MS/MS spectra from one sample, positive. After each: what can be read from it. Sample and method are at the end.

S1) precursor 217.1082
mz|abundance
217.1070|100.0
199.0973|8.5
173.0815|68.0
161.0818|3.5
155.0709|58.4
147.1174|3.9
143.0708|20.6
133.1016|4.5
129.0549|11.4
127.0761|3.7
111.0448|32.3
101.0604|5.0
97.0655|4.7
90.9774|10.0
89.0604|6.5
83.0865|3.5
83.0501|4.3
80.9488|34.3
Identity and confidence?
Mass differences fit H2O to 199.0973. Low-mass fragments fit 147.1174 C11H15+, 127.0761 C7H11O2+, 111.0448 C6H7O2+, 101.0604 C5H9O2+, 97.0655 C6H9O+, 89.0604 C4H9O2+, 83.0865 C6H11+, 83.0501 C5H7O+. RT 10.0 min. Energy setting: 25.

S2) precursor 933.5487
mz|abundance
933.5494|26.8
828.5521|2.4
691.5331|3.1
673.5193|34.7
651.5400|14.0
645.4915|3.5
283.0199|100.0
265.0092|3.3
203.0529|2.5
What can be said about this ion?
Ion formula C49H83NaO13P+; adduct and structure open. RT 8.7 min. Energy setting: 25.

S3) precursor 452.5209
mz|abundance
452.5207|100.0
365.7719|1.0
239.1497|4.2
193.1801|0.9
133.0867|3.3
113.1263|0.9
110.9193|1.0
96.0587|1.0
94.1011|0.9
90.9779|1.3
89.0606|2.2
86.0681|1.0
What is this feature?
Low-mass fragments fit 133.0867 C6H13O3+, 89.0606 C4H9O2+. Possible markers: 133.0867 (polyethylene glycol unit), 89.0606 (polyethylene glycol unit). RT 8.5 min. Energy setting: 25.

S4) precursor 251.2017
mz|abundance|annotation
251.2016|73.5|precursor
241.9887|12.8|
233.1912|22.9|C16H25O+ (H2O lost)
215.1808|15.9|C16H23+ (2 H2O lost)
174.9935|7.9|
159.1175|9.3|
149.1334|8.6|C11H17+ (C5H10O2 lost)
149.0968|11.4|C10H13O+ (C6H14O lost)
135.1177|14.4|C10H15+ (C6H12O2 lost)
133.1023|10.0|C10H13+ (C6H14O2 lost)
123.1174|8.6|C9H15+ (C7H12O2 lost)
121.1020|20.1|C9H13+ (C7H14O2 lost)
109.1019|17.6|C8H13+ (C8H14O2 lost)
107.0864|9.3|C8H11+ (C8H16O2 lost)
98.9851|100.0|
95.0864|30.2|C7H11+ (C9H16O2 lost)
93.0709|13.7|C7H9+ (C9H18O2 lost)
81.0709|26.6|C6H9+ (C10H18O2 lost)
Which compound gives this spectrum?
Ion formula C16H27O2+; adduct and structure open. RT 9.7 min. Energy setting: 25.

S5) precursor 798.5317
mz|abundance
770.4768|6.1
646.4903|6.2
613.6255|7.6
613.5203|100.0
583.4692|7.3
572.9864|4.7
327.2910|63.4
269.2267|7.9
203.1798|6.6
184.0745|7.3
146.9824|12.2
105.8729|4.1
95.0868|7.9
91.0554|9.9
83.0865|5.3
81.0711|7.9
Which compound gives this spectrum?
Ion formula C43H77NO10P+; adduct and structure open. A better scan would help confirm this. RT 8.6 min. Energy setting: 25.

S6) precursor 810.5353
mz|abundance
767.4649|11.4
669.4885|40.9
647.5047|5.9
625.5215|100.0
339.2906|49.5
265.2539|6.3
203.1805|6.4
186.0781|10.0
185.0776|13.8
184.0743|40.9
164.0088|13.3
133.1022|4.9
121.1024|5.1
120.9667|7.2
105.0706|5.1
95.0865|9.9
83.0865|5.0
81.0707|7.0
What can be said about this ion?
Ion formula C44H77NO10P+; adduct and structure open. RT 8.2 min. Energy setting: 25.

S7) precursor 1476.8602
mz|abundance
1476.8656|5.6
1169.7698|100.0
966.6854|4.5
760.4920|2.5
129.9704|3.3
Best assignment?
C71H127N3NaO27+; most likely C71H127N3O27 as [M+Na]+. No structure assigned. Likely class: Sphingolipids. Another ion of the same compound would help confirm this. RT 9.6 min. Energy setting: 25.

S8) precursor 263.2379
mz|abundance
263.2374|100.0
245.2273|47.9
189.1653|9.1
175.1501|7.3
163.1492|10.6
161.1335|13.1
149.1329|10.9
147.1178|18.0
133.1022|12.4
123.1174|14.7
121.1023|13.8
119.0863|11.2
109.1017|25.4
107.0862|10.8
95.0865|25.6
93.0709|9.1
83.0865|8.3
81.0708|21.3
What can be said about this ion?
Mass differences fit H2O to 245.2273. Low-mass fragments fit 163.1492 C12H19+, 161.1335 C12H17+, 147.1178 C11H15+, 133.1022 C10H13+, 123.1174 C9H15+, 121.1023 C9H13+, 119.0863 C9H11+, 109.1017 C8H13+, 107.0862 C8H11+, 95.0865 C7H11+, 93.0709 C7H9+, 83.0865 C6H11+, 81.0708 C6H9+. RT 8.4 min. Energy setting: 25.

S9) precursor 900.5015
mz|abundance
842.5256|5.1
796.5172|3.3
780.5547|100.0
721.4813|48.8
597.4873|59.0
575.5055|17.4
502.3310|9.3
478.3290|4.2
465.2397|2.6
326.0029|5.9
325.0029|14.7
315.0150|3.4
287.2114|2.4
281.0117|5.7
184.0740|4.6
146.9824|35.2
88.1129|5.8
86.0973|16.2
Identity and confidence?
Low-mass fragments fit 88.1129 C5H14N+, 86.0973 C5H12N+. RT 9.3 min. Energy setting: 25.

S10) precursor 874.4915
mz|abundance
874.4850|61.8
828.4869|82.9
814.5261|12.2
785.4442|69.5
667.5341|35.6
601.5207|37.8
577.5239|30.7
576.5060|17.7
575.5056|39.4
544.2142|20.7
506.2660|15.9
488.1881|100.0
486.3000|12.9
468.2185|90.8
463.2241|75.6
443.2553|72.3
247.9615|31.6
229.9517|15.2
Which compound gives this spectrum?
Mass differences fit CH2O2 to 828.4869. RT 10.6 min. Energy setting: 25.

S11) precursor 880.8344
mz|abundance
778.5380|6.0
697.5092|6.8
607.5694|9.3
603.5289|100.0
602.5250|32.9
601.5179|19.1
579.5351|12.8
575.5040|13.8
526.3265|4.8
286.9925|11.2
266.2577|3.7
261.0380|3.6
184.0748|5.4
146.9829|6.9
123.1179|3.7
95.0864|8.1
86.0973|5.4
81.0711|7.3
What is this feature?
Ion formula C55H110NO6+; adduct and structure open. A better scan would help confirm this. Much of the strong signal is not assigned to this ion. RT 8.2 min. Energy setting: 25.

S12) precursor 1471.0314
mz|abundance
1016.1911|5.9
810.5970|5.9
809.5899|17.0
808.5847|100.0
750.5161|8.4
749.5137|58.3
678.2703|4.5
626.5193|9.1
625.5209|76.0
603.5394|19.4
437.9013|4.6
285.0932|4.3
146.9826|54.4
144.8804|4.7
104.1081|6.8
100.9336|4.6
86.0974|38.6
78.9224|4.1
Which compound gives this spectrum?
Low-mass fragments fit 104.1081 C5H14NO+, 86.0974 C5H12N+. Possible markers: 86.0974 (leucine or isoleucine immonium). RT 10.5 min. Energy setting: 25.

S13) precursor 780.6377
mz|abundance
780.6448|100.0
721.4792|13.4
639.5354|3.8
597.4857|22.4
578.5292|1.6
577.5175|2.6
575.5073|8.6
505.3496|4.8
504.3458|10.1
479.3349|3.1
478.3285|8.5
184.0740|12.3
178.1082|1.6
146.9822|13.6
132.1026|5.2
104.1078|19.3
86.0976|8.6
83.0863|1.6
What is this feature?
Low-mass fragments fit 104.1078 C5H14NO+, 86.0976 C5H12N+, 83.0863 C6H11+. Possible markers: 104.1078 (choline). RT 10.1 min. Energy setting: 25.

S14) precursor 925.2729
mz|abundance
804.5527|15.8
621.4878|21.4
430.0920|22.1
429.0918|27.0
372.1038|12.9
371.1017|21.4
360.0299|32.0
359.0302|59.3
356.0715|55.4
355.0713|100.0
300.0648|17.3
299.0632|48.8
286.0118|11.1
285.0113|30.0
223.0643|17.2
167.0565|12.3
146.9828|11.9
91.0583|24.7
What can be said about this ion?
Likely siloxane background ion. RT 9.1 min. Energy setting: 25.

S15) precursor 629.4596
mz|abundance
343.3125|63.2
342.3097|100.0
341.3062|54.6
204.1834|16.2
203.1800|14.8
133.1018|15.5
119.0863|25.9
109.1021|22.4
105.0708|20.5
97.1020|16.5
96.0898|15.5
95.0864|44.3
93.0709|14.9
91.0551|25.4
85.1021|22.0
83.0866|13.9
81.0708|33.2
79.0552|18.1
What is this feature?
Low-mass fragments fit 133.1018 C10H13+, 119.0863 C9H11+, 109.1021 C8H13+, 105.0708 C8H9+, 97.1020 C7H13+, 95.0864 C7H11+, 93.0709 C7H9+, 91.0551 C7H7+, 85.1021 C6H13+, 83.0866 C6H11+, 81.0708 C6H9+, 79.0552 C6H7+. Possible markers: 91.0551 (benzyl or tropylium). RT 10.5 min. Energy setting: 25.

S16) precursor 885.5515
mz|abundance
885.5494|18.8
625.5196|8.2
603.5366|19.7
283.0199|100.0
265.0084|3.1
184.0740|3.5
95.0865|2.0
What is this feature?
Ion formula C45H83NaO13P+; adduct and structure open. RT 9.2 min. Energy setting: 25.

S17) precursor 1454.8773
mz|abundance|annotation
1146.7637|10.5|C60H108NO19+
1145.7612|5.8|
1129.7710|4.2|C61H109O18+
764.6445|7.2|
738.5018|2.9|
602.5900|26.5|
584.5786|5.7|
366.1412|11.7|C14H24NO10+
308.0986|4.3|
290.0883|10.6|C11H16NO8+
282.2793|5.1|
264.2694|38.6|
204.0875|100.0|C8H14NO5+
186.0768|35.1|C8H12NO4+
168.0662|4.5|C8H10NO3+
144.0660|9.5|C6H10NO3+
138.0556|10.7|C7H8NO2+
126.0556|13.0|C6H8NO2+
Annotation?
C71H128N3O27+; most likely C71H127N3O27 as [M+H]+. No structure assigned. RT 9.6 min. Energy setting: 25.

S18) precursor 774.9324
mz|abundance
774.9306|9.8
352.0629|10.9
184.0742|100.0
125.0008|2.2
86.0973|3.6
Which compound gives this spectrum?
Likely multiply charged ion. Another ion of the same compound would help confirm this. RT 10.7 min. Energy setting: 25.

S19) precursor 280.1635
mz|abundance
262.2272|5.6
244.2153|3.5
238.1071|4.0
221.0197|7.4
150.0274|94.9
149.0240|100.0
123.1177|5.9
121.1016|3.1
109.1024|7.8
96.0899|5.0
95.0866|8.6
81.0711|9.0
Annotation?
Tentatively 2-O-butan-2-yl 1-O-butyl benzene-1,2-dicarboxylate, CCCCOC(=O)c1ccccc1C(=O)OC(C)CC or a related isomer (C16H22O4, [M+H]+). The selected precursor is its M+1 isotope peak. RT 9.7 min. Energy setting: 25.

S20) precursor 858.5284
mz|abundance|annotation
858.5286|14.2|precursor
771.4974|7.5|
673.5193|43.4|
651.5375|17.2|
207.9989|100.0|C3H8NNaO6P+
184.0740|10.4|
120.9669|16.5|
110.0221|4.3|C3H5NNaO2+
What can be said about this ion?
A weak lead: PS 40:6, C46H78NO10P, [M+Na]+. RT 8.9 min. Energy setting: 25.

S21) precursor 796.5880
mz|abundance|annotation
737.4551|7.2|
184.0741|100.0|C5H15NO4P+
162.9562|6.3|
86.0973|6.6|C5H12N+
What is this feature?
Ion formula probably C45H83NO8P+. RT 9.4 min. Energy setting: 25.

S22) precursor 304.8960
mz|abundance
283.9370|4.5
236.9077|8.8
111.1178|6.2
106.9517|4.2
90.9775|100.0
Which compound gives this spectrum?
Likely inorganic or metal-containing ion. RT 9.8 min. Energy setting: 25.

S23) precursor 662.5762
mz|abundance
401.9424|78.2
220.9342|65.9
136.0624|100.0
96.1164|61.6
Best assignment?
Ion formula C41H76NO5+; adduct and structure open. A better scan would help confirm this. Much of the strong signal is not assigned to this ion. RT 10.7 min. Energy setting: 25.

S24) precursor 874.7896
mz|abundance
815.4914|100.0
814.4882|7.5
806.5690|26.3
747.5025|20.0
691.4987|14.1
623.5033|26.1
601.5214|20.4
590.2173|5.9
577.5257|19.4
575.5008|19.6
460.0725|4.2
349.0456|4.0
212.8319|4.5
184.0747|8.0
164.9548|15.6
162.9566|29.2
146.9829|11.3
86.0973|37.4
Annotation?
Ion formula C55H104NO6+; adduct and structure open. Much of the strong signal is not assigned to this ion. RT 9.9 min. Energy setting: 25.

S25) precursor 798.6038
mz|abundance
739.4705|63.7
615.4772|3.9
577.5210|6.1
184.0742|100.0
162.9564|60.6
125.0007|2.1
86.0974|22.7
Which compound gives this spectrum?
C45H85NO8P+; most likely C45H84NO8P as [M+H]+. No structure assigned. The spectrum may be mixed. RT 10.1 min. Energy setting: 25.

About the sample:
Sample origin: Mus musculus
MS platform: Thermo Q Exactive Plus Orbitrap
Genotype: wild type
Method: positive mode, reversed phase C18
Treatment: normal diet
Time: 16 weeks
Material: liver
Title: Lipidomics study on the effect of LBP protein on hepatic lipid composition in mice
